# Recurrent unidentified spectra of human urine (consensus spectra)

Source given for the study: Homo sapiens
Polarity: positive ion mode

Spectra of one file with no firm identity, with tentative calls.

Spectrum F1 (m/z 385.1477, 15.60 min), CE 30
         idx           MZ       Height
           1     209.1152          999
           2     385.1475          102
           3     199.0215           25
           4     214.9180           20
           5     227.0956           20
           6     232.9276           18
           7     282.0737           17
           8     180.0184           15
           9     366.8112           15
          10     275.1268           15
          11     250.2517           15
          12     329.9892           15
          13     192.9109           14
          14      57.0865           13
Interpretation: Likely formula C16H26O9 ([M+Na]+, ion C16H26NaO9+). A better scan would help confirm this.
Fragment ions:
209.1152 C10H18NaO3+
385.1475 C16H26NaO9+ (precursor)

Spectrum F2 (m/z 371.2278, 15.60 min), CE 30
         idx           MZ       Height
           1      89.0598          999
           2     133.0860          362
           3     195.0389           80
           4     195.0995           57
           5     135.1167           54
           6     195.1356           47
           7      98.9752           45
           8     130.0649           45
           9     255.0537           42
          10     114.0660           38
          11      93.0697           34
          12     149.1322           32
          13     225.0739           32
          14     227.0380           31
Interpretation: [M+H]+ of C16H34O9, probably Octaethylene glycol, OCCOCCOCCOCCOCCOCCOCCOCCO.
Fragment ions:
89.0598 C4H9O2+
133.0860 C6H13O3+
135.1167 C10H15+
Structure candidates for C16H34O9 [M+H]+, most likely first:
Octaethylene glycol, OCCOCCOCCOCCOCCOCCOCCOCCO (0.75)
other (0.25)

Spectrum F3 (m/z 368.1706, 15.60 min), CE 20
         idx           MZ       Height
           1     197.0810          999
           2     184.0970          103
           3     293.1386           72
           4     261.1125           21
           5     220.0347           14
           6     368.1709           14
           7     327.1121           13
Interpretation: Likely formula C18H25NO7 ([M+H]+, ion C18H26NO7+). Likely class: Carboxylic acids and derivatives.
Fragment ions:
184.0970 C9H14NO3+
197.0810 C10H13O4+
293.1386 C16H21O5+ loss of C2H5NO2
368.1709 C18H26NO7+ (precursor)
Structure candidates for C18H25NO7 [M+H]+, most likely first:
COc1c(O)c(C)c(CC=C(C)CCC(=O)NCC(=O)O)c(O)c1OC (in silico) (0.16)
other (0.84)

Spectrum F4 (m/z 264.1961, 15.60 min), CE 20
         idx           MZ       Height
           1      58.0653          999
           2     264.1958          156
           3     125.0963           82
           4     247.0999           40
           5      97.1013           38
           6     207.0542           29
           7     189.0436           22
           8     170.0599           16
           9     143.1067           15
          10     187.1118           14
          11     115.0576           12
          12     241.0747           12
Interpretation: Likely formula C16H25NO2 ([M+H]+, ion C16H26NO2+).
Fragment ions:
58.0653 C3H8N+
125.0963 C8H13O+
264.1958 C16H26NO2+ (precursor)
Structure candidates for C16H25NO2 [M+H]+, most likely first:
Tramadol, COc1cccc(C2(O)CCCCC2CN(C)C)c1 (0.30)
Desvenlafaxine, CN(C)CC(c1ccc(O)cc1)C1(O)CCCCC1 (0.05)
other (0.65)

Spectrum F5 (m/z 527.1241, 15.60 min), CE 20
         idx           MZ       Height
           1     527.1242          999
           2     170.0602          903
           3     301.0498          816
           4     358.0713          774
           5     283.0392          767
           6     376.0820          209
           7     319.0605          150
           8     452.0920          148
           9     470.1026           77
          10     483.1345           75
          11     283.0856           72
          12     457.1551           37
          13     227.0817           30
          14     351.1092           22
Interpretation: Mass differences fit C2H5NO2 to 452.0920. Formula candidates: C32H19N2O6+ (score 0.38, explains 89%); C24H23N4O8S+ (score 0.20, explains 95%). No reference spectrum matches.

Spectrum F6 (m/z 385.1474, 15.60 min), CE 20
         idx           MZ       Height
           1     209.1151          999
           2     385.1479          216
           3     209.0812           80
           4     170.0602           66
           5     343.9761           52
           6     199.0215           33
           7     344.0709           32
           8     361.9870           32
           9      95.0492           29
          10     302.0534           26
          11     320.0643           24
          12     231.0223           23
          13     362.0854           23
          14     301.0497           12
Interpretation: Likely formula C16H26O9 ([M+Na]+, ion C16H26NaO9+). A better scan would help confirm this.
Fragment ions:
209.0812 C11H13O4+
209.1151 C10H18NaO3+
385.1479 C16H26NaO9+ (precursor)

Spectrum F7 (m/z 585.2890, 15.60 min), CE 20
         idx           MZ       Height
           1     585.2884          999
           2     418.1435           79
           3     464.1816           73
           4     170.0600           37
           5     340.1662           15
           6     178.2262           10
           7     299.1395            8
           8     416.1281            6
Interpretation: Ion formula probably C24H50KO13+. This ion alone may not settle the call.

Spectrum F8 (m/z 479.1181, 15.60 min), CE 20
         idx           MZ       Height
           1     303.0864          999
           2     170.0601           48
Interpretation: Ion formula probably C22H23O12+.
Fragment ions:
303.0864 C16H15O6+
